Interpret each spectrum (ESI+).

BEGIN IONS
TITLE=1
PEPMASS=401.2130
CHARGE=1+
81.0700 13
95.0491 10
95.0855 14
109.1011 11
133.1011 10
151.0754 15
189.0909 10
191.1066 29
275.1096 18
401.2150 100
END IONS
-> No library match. No formula scored well. By mass alone: 109.1011 C8H13+, 95.0855 C7H11+, 95.0491 C6H7O+, 81.0700 C6H9+. Retention time: 5.2 min.

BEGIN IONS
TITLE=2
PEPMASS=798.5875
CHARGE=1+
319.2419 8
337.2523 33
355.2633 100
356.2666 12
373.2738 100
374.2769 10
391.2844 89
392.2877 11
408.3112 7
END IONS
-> Best ion formula, uncertain: C48H80NO8+. Another ion of the same compound would help confirm this. Retention time: 5.3 min.
Peak assignments: 319.2419: C24H31+; 337.2523: C24H33O+; 355.2633: C24H35O2+; 373.2738: C24H37O3+; 391.2844: C24H39O4+; 408.3112: C24H42NO4+

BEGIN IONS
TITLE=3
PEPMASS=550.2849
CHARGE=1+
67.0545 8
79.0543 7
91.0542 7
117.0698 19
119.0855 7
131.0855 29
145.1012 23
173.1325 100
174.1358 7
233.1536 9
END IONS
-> Likely formula C25H40O12 ([M+NH4]+, ion C25H44NO12+). Retention time: 5.3 min.
Peak assignments: 67.0545: C5H7+; 79.0543: C6H7+; 91.0542: C7H7+; 117.0698: C9H9+; 119.0855: C9H11+; 131.0855: C10H11+; 145.1012: C11H13+; 173.1325: C13H17+; 233.1536: C15H21O2+

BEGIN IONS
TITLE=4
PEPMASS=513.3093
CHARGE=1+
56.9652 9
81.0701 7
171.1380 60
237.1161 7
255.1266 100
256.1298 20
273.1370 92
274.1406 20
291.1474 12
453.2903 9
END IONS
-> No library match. No formula scored well. By mass alone: 171.1380 C10H19O2+, 81.0701 C6H9+. Retention time: 5.1 min.

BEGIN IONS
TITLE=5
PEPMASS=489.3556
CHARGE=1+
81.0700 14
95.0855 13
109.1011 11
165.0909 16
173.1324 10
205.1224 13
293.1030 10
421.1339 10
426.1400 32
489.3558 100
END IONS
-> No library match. No formula scored well. By mass alone: 173.1324 C13H17+, 109.1011 C8H13+, 95.0855 C7H11+, 81.0700 C6H9+. Retention time: 5.4 min.

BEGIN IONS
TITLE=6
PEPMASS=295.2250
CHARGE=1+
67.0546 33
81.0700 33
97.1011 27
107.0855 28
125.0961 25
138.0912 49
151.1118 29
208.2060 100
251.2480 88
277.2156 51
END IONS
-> Ion formula C18H31O3+; adduct and structure open. This scan alone may not settle the call. Retention time: 5.3 min.
Peak assignments: 67.0546: C5H7+; 81.0700: C6H9+; 97.1011: C7H13+ (loss of C11H18O3); 107.0855: C8H11+ (loss of C10H20O3); 125.0961: C8H13O+ (loss of C10H18O2); 151.1118: C10H15O+ (loss of C8H16O2); 277.2156: C18H29O2+ (loss of H2O)

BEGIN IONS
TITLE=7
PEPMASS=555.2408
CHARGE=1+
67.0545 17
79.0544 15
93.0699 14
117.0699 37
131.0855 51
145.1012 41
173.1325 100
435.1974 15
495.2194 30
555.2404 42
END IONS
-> Likely formula C25H40O12 ([M+Na]+, ion C25H40NaO12+). Another ion of the same compound would help confirm this. Retention time: 5.3 min.
Peak assignments: 67.0545: C5H7+; 79.0544: C6H7+; 93.0699: C7H9+; 117.0699: C9H9+; 131.0855: C10H11+; 145.1012: C11H13+; 173.1325: C13H17+; 435.1974: C21H32NaO8+ (loss of C4H8O4); 495.2194: C23H36NaO10+ (loss of C2H4O2); 555.2404: C25H40NaO12+ precursor

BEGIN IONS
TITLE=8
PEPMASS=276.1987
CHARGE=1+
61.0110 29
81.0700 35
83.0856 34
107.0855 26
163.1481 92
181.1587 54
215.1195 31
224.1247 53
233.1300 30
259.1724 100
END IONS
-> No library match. Candidate ion formulas, none certain: C14H30NO2S+ (score 0.83, explains 80%). The first would be C14H29NO2S as [M+H]+. If C14H30NO2S+: fragments: 259.1724 C14H27O2S+, 181.1587 C12H21O+, 163.1481 C12H19+, 107.0855 C8H11+, 83.0856 C6H11+, 81.0700 C6H9+, 61.0110 C2H5S+. Neutral losses: NH3 to 259.1724. Retention time: 5.4 min.

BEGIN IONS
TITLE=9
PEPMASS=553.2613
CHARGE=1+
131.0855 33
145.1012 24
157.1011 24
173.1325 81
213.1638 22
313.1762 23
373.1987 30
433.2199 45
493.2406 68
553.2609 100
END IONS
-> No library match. No formula scored well. Neutral losses: C2H4O2 to 493.2406, C6H12O6 to 373.1987. By mass alone: 173.1325 C13H17+, 157.1011 C12H13+, 145.1012 C11H13+, 131.0855 C10H11+. Retention time: 5.4 min.

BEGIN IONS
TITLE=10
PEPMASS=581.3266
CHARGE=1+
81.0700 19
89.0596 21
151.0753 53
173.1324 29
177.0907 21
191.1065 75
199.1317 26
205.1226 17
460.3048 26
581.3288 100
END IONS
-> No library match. No formula scored well. By mass alone: 173.1324 C13H17+, 89.0596 C4H9O2+, 81.0700 C6H9+. Possible markers: 89.0596 (polyethylene glycol unit). Retention time: 5.4 min.

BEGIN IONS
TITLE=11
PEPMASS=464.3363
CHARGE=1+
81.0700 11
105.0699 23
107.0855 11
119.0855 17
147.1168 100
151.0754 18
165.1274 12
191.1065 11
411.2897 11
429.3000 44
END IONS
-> Likely formula C27H42O5 ([M+NH4]+, ion C27H46NO5+). Retention time: 5.2 min.
Peak assignments: 81.0700: C6H9+; 105.0699: C8H9+; 107.0855: C8H11+; 119.0855: C9H11+; 147.1168: C11H15+; 151.0754: C9H11O2+; 165.1274: C11H17O+; 191.1065: C12H15O2+; 411.2897: C27H39O3+ (loss of 2 H2O + NH3); 429.3000: C27H41O4+ (loss of H2O + NH3)

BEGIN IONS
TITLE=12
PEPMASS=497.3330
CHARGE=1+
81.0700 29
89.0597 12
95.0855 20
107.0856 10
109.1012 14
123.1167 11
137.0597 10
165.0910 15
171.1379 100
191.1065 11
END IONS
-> Likely formula C24H48O10 ([M+H]+, ion C24H49O10+). This scan alone may not settle the call. Retention time: 5.2 min.
Peak assignments: 81.0700: C6H9+; 89.0597: C4H9O2+; 95.0855: C7H11+; 107.0856: C8H11+; 109.1012: C8H13+; 123.1167: C9H15+; 137.0597: C8H9O2+; 165.0910: C10H13O2+; 171.1379: C10H19O2+; 191.1065: C12H15O2+
Chance of each structure for C24H48O10 [M+H]+: CCCCCCCC(=O)OCCOCCOCCOCCOCCOCCOCCOCCO, p=0.28; CCCCC(CC)C(=O)OCCOCCOCCOCCOCCOCCOCCOCCO, p=0.04; none of these, p=0.68

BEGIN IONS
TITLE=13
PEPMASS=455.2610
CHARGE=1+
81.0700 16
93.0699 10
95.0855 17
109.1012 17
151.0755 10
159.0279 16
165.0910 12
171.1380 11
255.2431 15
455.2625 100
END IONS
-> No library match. No formula scored well. By mass alone: 171.1380 C10H19O2+, 109.1012 C8H13+, 95.0855 C7H11+, 93.0699 C7H9+, 81.0700 C6H9+. Retention time: 5.2 min.

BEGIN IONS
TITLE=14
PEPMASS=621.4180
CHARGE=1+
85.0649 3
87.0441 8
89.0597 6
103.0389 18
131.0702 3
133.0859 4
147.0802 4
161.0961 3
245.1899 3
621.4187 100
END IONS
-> [M+Na]+ of C30H62O11; a weak lead is CCCCCCCCCCOCCOCCOCCOCCOCCOCCOCCOCCOCCOCCO or something close to it. This scan alone may not settle the call. Retention time: 5.2 min.
Peak assignments: 85.0649: C5H9O+; 87.0441: C4H7O2+; 89.0597: C4H9O2+; 103.0389: C4H7O3+; 131.0702: C6H11O3+; 147.0802: C10H11O+; 161.0961: C11H13O+; 245.1899: C17H25O+; 621.4187: C30H62NaO11+ precursor
Chance of each structure for C30H62O11 [M+Na]+: CCCCCCCCCCOCCOCCOCCOCCOCCOCCOCCOCCOCCOCCO, p=0.61; none of these, p=0.39

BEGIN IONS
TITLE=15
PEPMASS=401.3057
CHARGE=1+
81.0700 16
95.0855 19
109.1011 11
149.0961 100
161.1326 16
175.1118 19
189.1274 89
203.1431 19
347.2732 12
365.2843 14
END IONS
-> Best ion formula, uncertain: C26H41O3+. This scan alone may not settle the call. Retention time: 5.4 min.
Peak assignments: 81.0700: C6H9+; 95.0855: C7H11+; 109.1011: C8H13+; 149.0961: C10H13O+; 161.1326: C12H17+; 175.1118: C12H15O+; 189.1274: C13H17O+; 203.1431: C14H19O+ (loss of C12H22O2); 347.2732: C26H35+ (loss of 3 H2O); 365.2843: C26H37O+ (loss of 2 H2O)

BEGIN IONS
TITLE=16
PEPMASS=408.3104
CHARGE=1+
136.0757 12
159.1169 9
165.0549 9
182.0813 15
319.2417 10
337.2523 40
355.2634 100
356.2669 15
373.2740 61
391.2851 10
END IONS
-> [M+NH4]+ of C24H38O4; a weak lead is 7alpha-hydroxy-3-oxo-5beta-cholan-24-oate, CC(CCC(=O)O)C1CCC2C3C(O)CC4CC(=O)CCC4(C)C3CCC12C or something close to it. Class: Steroids and steroid derivatives. Retention time: 5.3 min.
Peak assignments: 159.1169: C12H15+; 165.0549: C9H9O3+; 182.0813: C9H12NO3+; 319.2417: C24H31+ (loss of H11NO4); 337.2523: C24H33O+ (loss of H9NO3); 355.2634: C24H35O2+ (loss of 2 H2O + NH3); 373.2740: C24H37O3+ (loss of H2O + NH3); 391.2851: C24H39O4+ (loss of NH3)
Chance of each structure for C24H38O4 [M+NH4]+: Apocholic acid, CC(CCC(=O)O)C1CCC2=C3CCC4CC(O)CCC4(C)C3CC(O)C21C, p=0.30; 7alpha-hydroxy-3-oxo-5beta-cholan-24-oate, CC(CCC(=O)O)C1CCC2C3C(O)CC4CC(=O)CCC4(C)C3CCC12C, p=0.12; none of these, p=0.58

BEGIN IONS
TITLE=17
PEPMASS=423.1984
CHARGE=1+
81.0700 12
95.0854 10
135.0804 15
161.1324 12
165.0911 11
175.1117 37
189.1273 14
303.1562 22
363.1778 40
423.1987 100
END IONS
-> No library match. No formula scored well. Neutral losses: C2H4O2 to 363.1778. By mass alone: 161.1324 C12H17+, 135.0804 C9H11O+, 95.0854 C7H11+, 81.0700 C6H9+. Retention time: 5.4 min.

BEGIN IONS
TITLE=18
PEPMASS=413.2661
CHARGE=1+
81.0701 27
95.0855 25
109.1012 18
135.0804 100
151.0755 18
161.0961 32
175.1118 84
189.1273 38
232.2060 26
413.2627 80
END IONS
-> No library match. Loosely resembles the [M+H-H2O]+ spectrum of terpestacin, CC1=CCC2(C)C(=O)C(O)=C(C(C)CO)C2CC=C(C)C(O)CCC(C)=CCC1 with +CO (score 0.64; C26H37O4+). No formula scored well. By mass alone: 135.0804 C9H11O+, 109.1012 C8H13+, 95.0855 C7H11+, 81.0701 C6H9+. Retention time: 5.3 min.

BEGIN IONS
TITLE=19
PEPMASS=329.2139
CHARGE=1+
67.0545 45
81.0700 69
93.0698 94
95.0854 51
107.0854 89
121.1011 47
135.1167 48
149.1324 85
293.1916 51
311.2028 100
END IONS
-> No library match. Candidate ion formulas, none certain: C18H33O3S+ (score 0.79, explains 95%). If C18H33O3S+: assigned ions: 311.2028 C18H31O2S+, 149.1324 C11H17+, 135.1167 C10H15+, 121.1011 C9H13+, 107.0854 C8H11+, 95.0854 C7H11+, 93.0698 C7H9+, 81.0700 C6H9+, 67.0545 C5H7+. Neutral losses: H2O to 311.2028. Retention time: 5.4 min.

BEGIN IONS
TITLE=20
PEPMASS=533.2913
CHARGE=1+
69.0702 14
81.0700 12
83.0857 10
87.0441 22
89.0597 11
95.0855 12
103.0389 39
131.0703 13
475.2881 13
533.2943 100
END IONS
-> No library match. No formula scored well. By mass alone: 131.0703 C6H11O3+, 103.0389 C4H7O3+, 95.0855 C7H11+, 89.0597 C4H9O2+, 87.0441 C4H7O2+, 83.0857 C6H11+, 81.0700 C6H9+, 69.0702 C5H9+. Possible markers: 89.0597 (polyethylene glycol unit). Retention time: 5.2 min.

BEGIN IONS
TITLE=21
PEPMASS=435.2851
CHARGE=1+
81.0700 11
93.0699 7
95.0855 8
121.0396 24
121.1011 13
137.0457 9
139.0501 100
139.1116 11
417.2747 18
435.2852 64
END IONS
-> Likely formula C24H38N2O5 ([M+H]+, ion C24H39N2O5+). Retention time: 5.3 min.
Peak assignments: 81.0700: C6H9+; 93.0699: C7H9+; 95.0855: C7H11+; 121.0396: C6H5N2O+; 121.1011: C9H13+; 139.0501: C6H7N2O2+; 139.1116: C9H15O+; 417.2747: C24H37N2O4+ (loss of H2O); 435.2852: C24H39N2O5+ precursor

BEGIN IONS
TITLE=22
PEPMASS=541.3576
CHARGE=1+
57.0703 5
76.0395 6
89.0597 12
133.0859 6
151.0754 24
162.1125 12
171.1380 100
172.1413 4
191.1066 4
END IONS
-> [M+H]+ of C26H52O11; best candidate, uncertain: CCCCCCCC(=O)OCCOCCOCCOCCOCCOCCOCCOCCOCCO. Class: Fatty Acyls. Retention time: 5.2 min.
Peak assignments: 57.0703: C4H9+; 89.0597: C4H9O2+; 151.0754: C9H11O2+; 171.1380: C10H19O2+; 191.1066: C12H15O2+
Chance of each structure for C26H52O11 [M+H]+: CCCCCCCC(=O)OCCOCCOCCOCCOCCOCCOCCOCCOCCO, p=0.58; none of these, p=0.42

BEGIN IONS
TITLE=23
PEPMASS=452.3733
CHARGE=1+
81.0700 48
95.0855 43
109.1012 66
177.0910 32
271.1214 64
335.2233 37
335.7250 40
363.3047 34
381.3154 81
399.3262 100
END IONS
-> Likely formula C27H46O4 ([M+NH4]+, ion C27H50NO4+). Class: Steroids and steroid derivatives. Retention time: 5.4 min.
Peak assignments: 81.0700: C6H9+; 95.0855: C7H11+; 109.1012: C8H13+; 177.0910: C11H13O2+; 363.3047: C27H39+ (loss of H11NO4); 381.3154: C27H41O+ (loss of H9NO3); 399.3262: C27H43O2+ (loss of 2 H2O + NH3)
Chance of each structure for C27H46O4 [M+NH4]+: 3alpha,7alpha,12alpha-trihydroxy-5beta-cholestan-26-al, CC(C=O)CCCC(C)C1CCC2C3C(O)CC4CC(O)CCC4(C)C3CC(O)C12C, p=0.12; 5-Cholestene-3beta,7alpha,12alpha,25-tetrol, CC(CCCC(C)(C)O)C1CCC2C3C(O)C=C4CC(O)CCC4(C)C3CC(O)C12C, p=0.04; CC(CCC(O)C(C)(C)O)C1CCC2C3C(O)CC4CC(=O)CCC4(C)C3CCC12C, p=0.03; none of these, p=0.81

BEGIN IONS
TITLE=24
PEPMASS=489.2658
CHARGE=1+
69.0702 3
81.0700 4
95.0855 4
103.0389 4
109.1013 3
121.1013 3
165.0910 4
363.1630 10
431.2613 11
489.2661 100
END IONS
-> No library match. No formula scored well. By mass alone: 121.1013 C9H13+, 109.1013 C8H13+, 103.0389 C4H7O3+, 95.0855 C7H11+, 81.0700 C6H9+, 69.0702 C5H9+. Retention time: 5.2 min.

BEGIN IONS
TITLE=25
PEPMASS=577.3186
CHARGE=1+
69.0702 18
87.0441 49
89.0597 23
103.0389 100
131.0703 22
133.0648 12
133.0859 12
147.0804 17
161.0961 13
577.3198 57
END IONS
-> Best ion formula, uncertain: C26H50NaO12+. This scan alone may not settle the call. Retention time: 5.3 min.
Peak assignments: 69.0702: C5H9+; 87.0441: C4H7O2+; 89.0597: C4H9O2+; 103.0389: C4H7O3+; 131.0703: C6H11O3+; 133.0648: C9H9O+; 147.0804: C10H11O+; 161.0961: C11H13O+; 577.3198: C26H50NaO12+ precursor
Chance of each structure for C26H50O12 [M+Na]+: CCCCCCCC(=O)OCCOCCOCCOCCOCCOCCOCCOCCOCC(=O)O, p=0.21; CCCCC(CC)C(=O)OCCOCCOCCOCCOCCOCCOCCOCCOCC(=O)O, p=0.12; none of these, p=0.67

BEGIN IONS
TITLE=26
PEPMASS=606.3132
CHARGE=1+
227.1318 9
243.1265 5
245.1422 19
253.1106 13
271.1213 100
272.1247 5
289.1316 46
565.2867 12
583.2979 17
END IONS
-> Ion formula C28H48NO13+; adduct and structure open. This scan alone may not settle the call. Retention time: 5.4 min.
Peak assignments: 245.1422: C15H19NO2+•; 253.1106: C16H15NO2+•; 271.1213: C16H17NO3+•; 289.1316: C16H19NO4+•; 565.2867: C26H45O13+ (loss of C2H3N)

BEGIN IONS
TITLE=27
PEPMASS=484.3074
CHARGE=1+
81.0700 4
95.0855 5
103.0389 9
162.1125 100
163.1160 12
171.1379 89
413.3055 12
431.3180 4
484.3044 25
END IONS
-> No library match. Candidate ion formulas, none certain: C29H42NO5+ (score 0.10, explains 81%). By mass alone: 171.1379 C10H19O2+, 162.1125 C7H16NO3+, 103.0389 C4H7O3+. Retention time: 5.2 min.

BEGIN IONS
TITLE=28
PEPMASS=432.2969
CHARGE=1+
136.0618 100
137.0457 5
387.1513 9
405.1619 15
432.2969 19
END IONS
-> Likely formula C23H37N5O3 ([M+H]+, ion C23H38N5O3+). Retention time: 5.4 min.
Peak assignments: 136.0618: C5H6N5+; 137.0457: C5H5N4O+; 432.2969: C23H38N5O3+ precursor
Chance of each structure for C23H37N5O3 [M+H]+: 10-(6-aminopurin-9-yl)-8-oxooctadecanoic acid, CCCCCCCCC(CC(=O)CCCCCCC(=O)O)n1cnc2c(N)ncnc21, p=0.06; O=C(O)CCCCCCCCCCCCCCCCC(=O)Nc1ncnc2nc[nH]c12 (in silico), p=0.06; 9-(6-aminopurin-9-yl)-8-oxooctadecanoic acid, CCCCCCCCCC(C(=O)CCCCCCC(=O)O)n1cnc2c(N)ncnc21, p=0.03; none of these, p=0.85

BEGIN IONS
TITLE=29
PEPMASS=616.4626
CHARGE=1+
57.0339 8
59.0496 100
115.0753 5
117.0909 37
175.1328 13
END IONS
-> Likely PPG (10), CC(O)COC(C)COC(C)COC(C)COC(C)COC(C)COC(C)COC(C)COC(C)COC(C)CO (C30H62O11, [M+NH4]+). Class: Organooxygen compounds. Retention time: 5.2 min.
Peak assignments: 57.0339: C3H5O+; 59.0496: C3H7O+; 115.0753: C6H11O2+; 117.0909: C6H13O2+; 175.1328: C9H19O3+
Chance of each structure for C30H62O11 [M+NH4]+: PPG (10), CC(O)COC(C)COC(C)COC(C)COC(C)COC(C)COC(C)COC(C)COC(C)COC(C)CO, p=0.81; CC(O)COC(C)COC(C)COC(C)COC(C)COCC(C)OCC(C)OCC(C)OCC(C)OCC(C)O, p=0.06; none of these, p=0.13

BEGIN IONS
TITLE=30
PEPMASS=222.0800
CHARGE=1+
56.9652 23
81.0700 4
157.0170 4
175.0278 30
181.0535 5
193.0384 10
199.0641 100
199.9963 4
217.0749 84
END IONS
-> Probably not a sample metabolite as such: calcium adduct ion, CaC10H16NO2+. Retention time: 5.2 min.

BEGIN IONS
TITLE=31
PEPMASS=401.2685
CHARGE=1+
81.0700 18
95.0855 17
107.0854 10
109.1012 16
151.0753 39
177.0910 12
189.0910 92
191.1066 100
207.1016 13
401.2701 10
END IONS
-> Likely formula C25H36O4 ([M+H]+, ion C25H37O4+). Retention time: 5.2 min.
Peak assignments: 81.0700: C6H9+; 95.0855: C7H11+; 107.0854: C8H11+; 109.1012: C8H13+; 151.0753: C9H11O2+; 177.0910: C11H13O2+; 189.0910: C12H13O2+; 191.1066: C12H15O2+; 207.1016: C12H15O3+ (loss of C13H22O); 401.2701: C25H37O4+ precursor
Chance of each structure for C25H36O4 [M+H]+: 11'-carboxy-gamma-tocotrienol, CC(=CCCC1(C)CCc2cc(O)c(C)c(C)c2O1)CCC=C(C)CCC(=O)O, p=0.10; none of these, p=0.90

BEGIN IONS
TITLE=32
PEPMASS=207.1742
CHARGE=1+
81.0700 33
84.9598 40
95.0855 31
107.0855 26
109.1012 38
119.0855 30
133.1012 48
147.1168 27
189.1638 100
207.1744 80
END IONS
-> Likely formula C14H22O ([M+H]+, ion C14H23O+). Retention time: 5.3 min.
Peak assignments: 81.0700: C6H9+ (loss of C8H14O); 95.0855: C7H11+ (loss of C7H12O); 107.0855: C8H11+ (loss of C6H12O); 109.1012: C8H13+ (loss of C6H10O); 119.0855: C9H11+ (loss of C5H12O); 147.1168: C11H15+ (loss of C3H8O); 189.1638: C14H21+ (loss of H2O); 207.1744: C14H23O+ precursor

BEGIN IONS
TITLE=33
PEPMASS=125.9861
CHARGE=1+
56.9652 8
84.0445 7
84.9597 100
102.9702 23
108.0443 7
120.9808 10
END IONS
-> Probably not a sample metabolite as such: calcium adduct ion, CaC3H4NO2+. Retention time: 5.2 min.

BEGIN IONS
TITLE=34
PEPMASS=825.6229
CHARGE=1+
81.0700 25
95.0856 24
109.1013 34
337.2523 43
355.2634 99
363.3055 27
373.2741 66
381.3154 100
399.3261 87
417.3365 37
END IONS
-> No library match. No formula scored well. By mass alone: 109.1013 C8H13+, 95.0856 C7H11+, 81.0700 C6H9+. Retention time: 5.3 min.

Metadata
Organism or sample type: Homo sapiens
Mass spectrometer: Q Exactive
Study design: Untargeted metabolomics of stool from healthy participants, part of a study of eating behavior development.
Material: stool
Method: C18 RP-UHPLC, Q Exactive, positive mode
Clinical group: healthy
Extract: ethanol-water (9:1)
Title: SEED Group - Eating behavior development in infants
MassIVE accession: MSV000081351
